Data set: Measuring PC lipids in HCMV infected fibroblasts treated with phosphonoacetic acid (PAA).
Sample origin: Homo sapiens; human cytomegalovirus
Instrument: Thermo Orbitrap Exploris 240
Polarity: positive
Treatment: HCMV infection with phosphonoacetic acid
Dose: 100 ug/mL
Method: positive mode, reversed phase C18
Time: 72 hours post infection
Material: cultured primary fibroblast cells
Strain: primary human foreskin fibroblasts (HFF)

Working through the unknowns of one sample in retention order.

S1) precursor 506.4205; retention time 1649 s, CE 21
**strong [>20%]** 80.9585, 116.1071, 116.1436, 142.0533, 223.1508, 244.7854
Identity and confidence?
Best ion formula, uncertain: C31H56NO4+.
Peaks: 116.1071: C6H14NO+ | 116.1436: C7H18N+

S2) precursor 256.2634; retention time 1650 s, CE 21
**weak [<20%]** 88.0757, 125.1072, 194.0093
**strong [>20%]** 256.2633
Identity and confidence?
Composition C16H34NO+; not identified further. Possibly formed in the source.

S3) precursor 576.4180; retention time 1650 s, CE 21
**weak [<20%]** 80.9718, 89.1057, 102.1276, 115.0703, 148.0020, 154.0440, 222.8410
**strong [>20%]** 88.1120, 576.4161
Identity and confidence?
No confident formula. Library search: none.

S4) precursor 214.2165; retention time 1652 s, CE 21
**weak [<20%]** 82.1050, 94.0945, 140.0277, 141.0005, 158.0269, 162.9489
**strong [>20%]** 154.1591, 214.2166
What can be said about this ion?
Best ion formula, uncertain: C13H28NO+. This spectrum alone may not be enough to confirm it.
Peaks: 154.1591: C10H20N+ (C3H8O lost) | 214.2166: C13H28NO+ (precursor)

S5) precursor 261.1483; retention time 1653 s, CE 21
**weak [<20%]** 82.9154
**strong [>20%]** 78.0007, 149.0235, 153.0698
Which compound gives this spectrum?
Best ion formula, uncertain: C16H21O3+.
Peaks: 149.0235: C8H5O3+
Chance of each structure for C16H22O4 [M+H-H2O]+: 0.30 Dibutyl phthalate, CCCCOC(=O)c1ccccc1C(=O)OCCCC | 0.70 none of these

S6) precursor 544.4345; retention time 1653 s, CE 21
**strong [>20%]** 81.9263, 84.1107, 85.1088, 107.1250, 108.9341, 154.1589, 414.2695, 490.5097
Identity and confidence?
Best ion formula, uncertain: C34H58NO4+. This scan alone may not settle the call.

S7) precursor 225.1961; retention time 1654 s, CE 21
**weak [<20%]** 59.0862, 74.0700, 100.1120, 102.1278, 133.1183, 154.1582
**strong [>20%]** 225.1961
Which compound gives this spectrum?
Best ion formula, uncertain: C13H25N2O+.
Peaks: 59.0862: C4H11+ | 100.1120: C6H14N+ | 102.1278: C6H16N+ | 154.1582: C10H20N+ (C3H5NO lost) | 225.1961: C13H25N2O+ (precursor)

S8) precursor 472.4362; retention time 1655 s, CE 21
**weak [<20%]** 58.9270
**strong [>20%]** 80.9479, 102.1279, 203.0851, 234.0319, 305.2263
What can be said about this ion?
Candidate ion formulas, none certain: C28H58NO4+ (score 0.73, explains 50%). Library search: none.
